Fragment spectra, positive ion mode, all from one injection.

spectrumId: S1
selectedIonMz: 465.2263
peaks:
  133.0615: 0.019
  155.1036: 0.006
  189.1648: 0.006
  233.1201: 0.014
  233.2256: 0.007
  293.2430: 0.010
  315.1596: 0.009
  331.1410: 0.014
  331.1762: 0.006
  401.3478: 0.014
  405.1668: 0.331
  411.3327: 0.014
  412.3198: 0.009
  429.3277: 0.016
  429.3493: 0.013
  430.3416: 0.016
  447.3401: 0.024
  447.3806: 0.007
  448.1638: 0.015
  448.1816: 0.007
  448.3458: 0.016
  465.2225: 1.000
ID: Tentative composition C26H34NaO6+. (p = 0.70). Eluted at 1.3 min.
Assigned peaks: 465.2225: C26H34NaO6+ (precursor); 405.1668: C23H26NaO5+; 133.0615: C7H10NaO+

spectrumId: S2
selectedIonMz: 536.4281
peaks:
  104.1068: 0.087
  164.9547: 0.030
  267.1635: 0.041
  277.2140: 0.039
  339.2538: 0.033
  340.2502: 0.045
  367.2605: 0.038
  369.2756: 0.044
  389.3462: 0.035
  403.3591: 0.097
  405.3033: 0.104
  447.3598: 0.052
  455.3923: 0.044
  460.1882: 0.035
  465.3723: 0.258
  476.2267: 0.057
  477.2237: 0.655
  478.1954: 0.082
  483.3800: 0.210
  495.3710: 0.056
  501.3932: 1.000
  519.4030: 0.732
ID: Precursor loses NH3 to 519.4030, H2O + NH3 to 501.3932. Fragments with one fitting formula: 104.1068 C5H14NO+. No confident formula. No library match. Eluted at 1.5 min.

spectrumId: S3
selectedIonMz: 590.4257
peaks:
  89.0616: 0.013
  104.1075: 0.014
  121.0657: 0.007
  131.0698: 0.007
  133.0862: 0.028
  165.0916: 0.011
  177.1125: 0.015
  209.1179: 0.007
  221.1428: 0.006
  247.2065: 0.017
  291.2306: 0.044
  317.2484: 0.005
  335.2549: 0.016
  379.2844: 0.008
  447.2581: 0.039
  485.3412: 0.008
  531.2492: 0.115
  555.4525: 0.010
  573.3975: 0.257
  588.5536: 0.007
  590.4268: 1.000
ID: [M+NH4]+ of C31H56O9; a weak lead is CCCCCCCCCc1ccc(OCCOCCOCCOCCOCCOCCOCCOCCO)cc1 or something close to it. Likely class: Phenol ethers. (p = 0.52). Eluted at 1.3 min.
Structure candidates for C31H56O9 [M+NH4]+, most likely first: CCCCCCCCCc1ccc(OCCOCCOCCOCCOCCOCCOCCOCCO)cc1: 0.43; CCCCCCC(C)(C)c1ccc(OCCOCCOCCOCCOCCOCCOCCOCCO)cc1: 0.11; CCCCC(CCCC)c1ccc(OCCOCCOCCOCCOCCOCCOCCOCCO)cc1: 0.04; CCC(C)CCC(CC)c1ccc(OCCOCCOCCOCCOCCOCCOCCOCCO)cc1: 0.04; other: 0.38
Assigned peaks: 590.4268: C31H60NO9+ (precursor); 573.3975: C31H57O9+; 447.2581: C22H39O9+; 291.2306: C19H31O2+; 247.2065: C17H27O+; 165.0916: C10H13O2+

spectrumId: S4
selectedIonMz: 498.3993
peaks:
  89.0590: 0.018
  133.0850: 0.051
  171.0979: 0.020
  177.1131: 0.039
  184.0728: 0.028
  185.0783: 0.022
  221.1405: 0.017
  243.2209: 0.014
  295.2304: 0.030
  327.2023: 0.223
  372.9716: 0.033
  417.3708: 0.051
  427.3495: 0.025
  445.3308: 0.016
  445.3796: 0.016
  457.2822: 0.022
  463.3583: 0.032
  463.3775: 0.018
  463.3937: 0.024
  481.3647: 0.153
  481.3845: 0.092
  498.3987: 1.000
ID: Tentative composition C25H56NO8+. The call may need more than this one scan. Eluted at 1.3 min.

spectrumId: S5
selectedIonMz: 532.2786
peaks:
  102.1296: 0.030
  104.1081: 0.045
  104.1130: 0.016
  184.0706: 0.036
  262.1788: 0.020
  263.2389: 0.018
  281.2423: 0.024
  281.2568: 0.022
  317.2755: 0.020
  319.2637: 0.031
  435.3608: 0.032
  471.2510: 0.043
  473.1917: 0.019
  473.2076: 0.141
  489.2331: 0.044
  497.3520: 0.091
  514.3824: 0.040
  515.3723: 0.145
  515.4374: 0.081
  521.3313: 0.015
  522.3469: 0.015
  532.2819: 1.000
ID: Precursor loses C3H9N to 473.2076. Fragments with one fitting formula: 104.1081 C5H14NO+. Often a marker: 104.1081 (choline); isomers are possible. No confident formula. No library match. Eluted at 1.3 min.

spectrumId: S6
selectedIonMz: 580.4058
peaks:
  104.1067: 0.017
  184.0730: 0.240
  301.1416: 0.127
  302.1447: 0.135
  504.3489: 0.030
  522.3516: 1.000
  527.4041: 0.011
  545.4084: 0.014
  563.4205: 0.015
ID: Tentative composition C27H59NNaO10+. Another ion of the same compound would help confirm this. Eluted at 1.6 min.

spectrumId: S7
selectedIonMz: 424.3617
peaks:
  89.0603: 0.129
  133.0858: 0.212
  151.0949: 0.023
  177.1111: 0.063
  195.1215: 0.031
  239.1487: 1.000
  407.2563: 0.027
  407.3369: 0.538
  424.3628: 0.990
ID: Likely Laureth-5, CCCCCCCCCCCCOCCOCCOCCOCCOCCO or a close isomer (C22H46O6, [M+NH4]+). Likely class: Organooxygen compounds. (p = 0.78). Eluted at 1.7 min.
Structure candidates for C22H46O6 [M+NH4]+, most likely first: Laureth-5, CCCCCCCCCCCCOCCOCCOCCOCCOCCO: 0.78; CCCCCCCCCCC(C)OCCOCCOCCOCCOCCO: 0.04; other: 0.18
Assigned peaks: 424.3628: C22H50NO6+ (precursor); 407.3369: C22H47O6+; 239.1487: C10H23O6+

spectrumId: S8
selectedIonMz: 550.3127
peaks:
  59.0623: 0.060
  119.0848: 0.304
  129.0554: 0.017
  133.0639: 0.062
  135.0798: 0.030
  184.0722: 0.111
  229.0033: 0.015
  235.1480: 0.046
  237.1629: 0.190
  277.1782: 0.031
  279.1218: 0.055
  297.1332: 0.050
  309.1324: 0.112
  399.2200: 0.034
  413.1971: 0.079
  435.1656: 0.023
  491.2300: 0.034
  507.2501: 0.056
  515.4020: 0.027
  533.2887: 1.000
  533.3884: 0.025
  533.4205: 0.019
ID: Precursor loses NH3 to 533.2887. Candidate ion formulas, none certain: C28H44N3O8+, score 0.44. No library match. Eluted at 1.7 min.

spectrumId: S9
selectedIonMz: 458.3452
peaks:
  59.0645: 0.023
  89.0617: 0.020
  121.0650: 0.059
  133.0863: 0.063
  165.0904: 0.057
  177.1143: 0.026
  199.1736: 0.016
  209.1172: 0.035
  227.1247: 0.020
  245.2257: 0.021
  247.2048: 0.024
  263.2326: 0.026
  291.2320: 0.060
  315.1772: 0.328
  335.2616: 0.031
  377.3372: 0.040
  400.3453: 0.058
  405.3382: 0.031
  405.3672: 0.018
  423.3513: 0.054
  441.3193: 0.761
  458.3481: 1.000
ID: Precursor loses NH3 to 441.3193. Fragments with one fitting formula: 133.0863 C6H13O3+. No confident formula. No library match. Eluted at 1.6 min.

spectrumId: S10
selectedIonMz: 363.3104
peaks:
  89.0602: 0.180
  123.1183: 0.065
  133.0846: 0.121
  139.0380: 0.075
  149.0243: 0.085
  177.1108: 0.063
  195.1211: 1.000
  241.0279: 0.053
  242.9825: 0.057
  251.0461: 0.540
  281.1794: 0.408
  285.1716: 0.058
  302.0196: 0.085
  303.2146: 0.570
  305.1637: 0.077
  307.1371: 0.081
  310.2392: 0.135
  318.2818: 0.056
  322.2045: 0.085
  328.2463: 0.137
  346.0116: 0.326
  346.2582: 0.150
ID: Ion formula C20H43O5+; adduct and structure open. A better scan would help confirm this. Eluted at 1.8 min.

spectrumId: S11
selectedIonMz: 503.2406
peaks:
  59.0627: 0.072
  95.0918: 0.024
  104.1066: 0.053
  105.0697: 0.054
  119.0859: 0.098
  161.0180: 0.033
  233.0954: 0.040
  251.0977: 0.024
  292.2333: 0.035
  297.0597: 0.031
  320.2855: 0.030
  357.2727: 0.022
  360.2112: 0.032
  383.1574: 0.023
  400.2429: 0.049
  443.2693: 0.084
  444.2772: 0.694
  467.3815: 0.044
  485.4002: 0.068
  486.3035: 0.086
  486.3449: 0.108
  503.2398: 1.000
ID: Fragments with one fitting formula: 119.0859 C9H11+, 105.0697 C8H9+, 104.1066 C5H14NO+. No confident formula. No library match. Eluted at 1.6 min.

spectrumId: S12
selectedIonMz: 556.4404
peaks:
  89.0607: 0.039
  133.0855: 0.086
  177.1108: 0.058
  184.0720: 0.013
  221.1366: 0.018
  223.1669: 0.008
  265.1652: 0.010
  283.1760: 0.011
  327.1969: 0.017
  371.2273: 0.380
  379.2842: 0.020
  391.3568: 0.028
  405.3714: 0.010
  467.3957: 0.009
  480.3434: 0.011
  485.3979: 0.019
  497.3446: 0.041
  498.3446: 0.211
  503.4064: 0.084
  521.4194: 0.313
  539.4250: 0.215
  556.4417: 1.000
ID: [M+NH4]+ of C28H58O9; a weak lead is Octaethylene glycol monododecyl ether, CCCCCCCCCCCCOCCOCCOCCOCCOCCOCCOCCOCCO or something close to it. Eluted at 1.6 min.

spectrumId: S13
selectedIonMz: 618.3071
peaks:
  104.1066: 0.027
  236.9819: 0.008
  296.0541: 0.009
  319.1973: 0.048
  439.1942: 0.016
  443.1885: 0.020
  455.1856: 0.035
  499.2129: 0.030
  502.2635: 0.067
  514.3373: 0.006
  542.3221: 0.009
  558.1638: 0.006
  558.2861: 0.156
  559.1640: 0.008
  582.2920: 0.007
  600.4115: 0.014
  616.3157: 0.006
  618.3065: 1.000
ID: Precursor loses C2H4O2 to 558.2861. Fragments with one fitting formula: 104.1066 C5H14NO+. Often a marker: 104.1066 (choline); isomers are possible. No confident formula. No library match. Eluted at 1.3 min.

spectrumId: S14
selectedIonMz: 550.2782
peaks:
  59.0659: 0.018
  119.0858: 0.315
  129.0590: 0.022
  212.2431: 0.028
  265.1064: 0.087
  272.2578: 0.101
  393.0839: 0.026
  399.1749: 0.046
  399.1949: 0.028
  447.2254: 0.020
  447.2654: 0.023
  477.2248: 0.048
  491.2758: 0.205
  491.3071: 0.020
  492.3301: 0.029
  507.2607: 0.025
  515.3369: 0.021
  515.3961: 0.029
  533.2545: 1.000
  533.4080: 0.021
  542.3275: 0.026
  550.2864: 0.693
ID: Precursor loses NH3 to 533.2545. Fragments with one fitting formula: 119.0858 C9H11+. Candidate ion formulas, none certain: C25H45NO10P+, score 0.43; C33H41FNO3S+, score 0.14. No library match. Eluted at 1.3 min.

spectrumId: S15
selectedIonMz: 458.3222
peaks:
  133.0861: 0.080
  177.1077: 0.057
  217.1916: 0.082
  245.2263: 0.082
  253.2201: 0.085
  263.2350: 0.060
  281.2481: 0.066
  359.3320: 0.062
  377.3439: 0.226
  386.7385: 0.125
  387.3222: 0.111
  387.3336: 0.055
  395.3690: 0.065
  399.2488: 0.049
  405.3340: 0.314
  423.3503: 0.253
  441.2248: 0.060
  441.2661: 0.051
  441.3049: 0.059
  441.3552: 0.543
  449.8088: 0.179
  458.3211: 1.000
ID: No confident formula. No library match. Eluted at 1.3 min.

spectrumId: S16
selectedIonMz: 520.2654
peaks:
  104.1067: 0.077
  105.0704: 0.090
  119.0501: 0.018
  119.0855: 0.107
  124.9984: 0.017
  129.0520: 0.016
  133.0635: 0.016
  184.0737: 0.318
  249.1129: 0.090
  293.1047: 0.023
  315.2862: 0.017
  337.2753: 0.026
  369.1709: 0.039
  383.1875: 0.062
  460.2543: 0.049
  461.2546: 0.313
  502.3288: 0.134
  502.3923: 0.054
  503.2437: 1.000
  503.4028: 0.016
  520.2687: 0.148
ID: Fragments with one fitting formula: 119.0855 C9H11+, 105.0704 C8H9+, 104.1067 C5H14NO+. No confident formula. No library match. Eluted at 1.7 min.

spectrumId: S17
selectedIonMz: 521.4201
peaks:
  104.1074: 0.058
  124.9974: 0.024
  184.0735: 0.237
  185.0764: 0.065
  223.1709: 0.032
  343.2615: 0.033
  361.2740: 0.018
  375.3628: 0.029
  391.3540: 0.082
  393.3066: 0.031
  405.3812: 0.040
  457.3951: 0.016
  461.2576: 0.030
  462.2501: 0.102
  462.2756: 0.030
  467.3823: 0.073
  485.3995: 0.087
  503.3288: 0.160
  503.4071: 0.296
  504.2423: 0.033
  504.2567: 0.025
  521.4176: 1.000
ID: Precursor loses H2O to 503.4071, 2 H2O to 485.3995. Fragments with one fitting formula: 104.1074 C5H14NO+. Often a marker: 104.1074 (choline); isomers are possible. No confident formula. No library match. Eluted at 1.5 min.

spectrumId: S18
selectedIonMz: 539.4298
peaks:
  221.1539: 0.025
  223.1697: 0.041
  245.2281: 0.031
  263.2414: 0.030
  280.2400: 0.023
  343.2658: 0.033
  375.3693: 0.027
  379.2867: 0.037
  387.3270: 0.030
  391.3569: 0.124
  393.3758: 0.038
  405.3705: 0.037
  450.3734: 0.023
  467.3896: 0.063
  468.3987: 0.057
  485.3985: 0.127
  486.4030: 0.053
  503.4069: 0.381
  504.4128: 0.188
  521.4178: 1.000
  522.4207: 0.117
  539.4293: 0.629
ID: Ion C32H59O6+, likely [M+H]+ of C32H58O6; structure open. (p = 0.71). Eluted at 1.6 min.
Structure candidates for C32H58O6 [M+H]+, most likely first: 13,20-dioxodotriacontanedioic acid, O=C(O)CCCCCCCCCCCC(=O)CCCCCCC(=O)CCCCCCCCCCCC(=O)O: 0.11; other: 0.89
Assigned peaks: 539.4293: C32H59O6+ (precursor); 521.4178: C32H57O5+; 503.4069: C32H55O4+; 485.3985: C32H53O3+; 467.3896: C32H51O2+; 391.3569: C26H47O2+; 223.1697: C14H23O2+

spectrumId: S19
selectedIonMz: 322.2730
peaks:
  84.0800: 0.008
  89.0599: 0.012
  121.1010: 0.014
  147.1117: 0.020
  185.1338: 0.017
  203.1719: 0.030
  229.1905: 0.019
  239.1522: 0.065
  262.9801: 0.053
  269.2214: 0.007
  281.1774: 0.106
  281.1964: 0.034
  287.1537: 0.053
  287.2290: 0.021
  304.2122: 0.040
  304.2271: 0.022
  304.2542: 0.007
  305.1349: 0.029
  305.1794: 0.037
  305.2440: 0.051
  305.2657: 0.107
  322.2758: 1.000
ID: Tentative composition C20H36NO2+. Eluted at 1.8 min.

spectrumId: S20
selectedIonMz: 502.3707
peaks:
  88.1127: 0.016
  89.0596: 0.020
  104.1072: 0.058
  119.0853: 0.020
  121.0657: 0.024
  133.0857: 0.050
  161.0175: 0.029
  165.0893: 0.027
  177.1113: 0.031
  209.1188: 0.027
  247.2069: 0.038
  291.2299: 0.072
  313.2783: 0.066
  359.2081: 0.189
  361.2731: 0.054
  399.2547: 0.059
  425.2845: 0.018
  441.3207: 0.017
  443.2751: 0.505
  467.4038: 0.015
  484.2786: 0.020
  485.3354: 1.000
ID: Tentative composition C27H52NO7+. A better scan would help confirm this. Eluted at 1.5 min.

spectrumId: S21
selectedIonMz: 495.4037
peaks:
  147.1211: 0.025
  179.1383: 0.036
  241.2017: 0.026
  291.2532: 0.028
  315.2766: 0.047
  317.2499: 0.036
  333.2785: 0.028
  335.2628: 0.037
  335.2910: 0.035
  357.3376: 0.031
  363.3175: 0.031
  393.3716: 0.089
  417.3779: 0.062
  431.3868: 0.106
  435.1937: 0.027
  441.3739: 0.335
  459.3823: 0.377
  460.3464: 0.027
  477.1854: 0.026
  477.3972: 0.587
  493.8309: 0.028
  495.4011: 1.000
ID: Precursor loses 2 H2O to 459.3823, 3 H2O to 441.3739, CH2O2 + H2O to 431.3868. No confident formula. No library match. Eluted at 1.8 min.

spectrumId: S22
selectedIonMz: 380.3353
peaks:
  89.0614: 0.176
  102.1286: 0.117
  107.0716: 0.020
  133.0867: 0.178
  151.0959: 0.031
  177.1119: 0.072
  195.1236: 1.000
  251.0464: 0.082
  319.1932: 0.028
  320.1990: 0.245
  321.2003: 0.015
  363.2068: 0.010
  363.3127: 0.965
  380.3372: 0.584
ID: Likely 3,6,9,12-Tetraoxatetracosan-1-ol, CCCCCCCCCCCCOCCOCCOCCOCCO or a close isomer (C20H42O5, [M+NH4]+). Likely class: Organooxygen compounds. (p = 0.78). Eluted at 1.8 min.
Structure candidates for C20H42O5 [M+NH4]+, most likely first: 3,6,9,12-Tetraoxatetracosan-1-ol, CCCCCCCCCCCCOCCOCCOCCOCCO: 0.78; 2-[2-[2-[2-(3-methylundecoxy)ethoxy]ethoxy]ethoxy]ethanol, CCCCCCCCC(C)CCOCCOCCOCCOCCO: 0.04; other: 0.18
Assigned peaks: 380.3372: C20H46NO5+ (precursor); 363.3127: C20H43O5+; 195.1236: C8H19O5+

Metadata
Sample metadata: method: reversed-phase LC-MS positive mode QTOF; run type: pooled QC
Data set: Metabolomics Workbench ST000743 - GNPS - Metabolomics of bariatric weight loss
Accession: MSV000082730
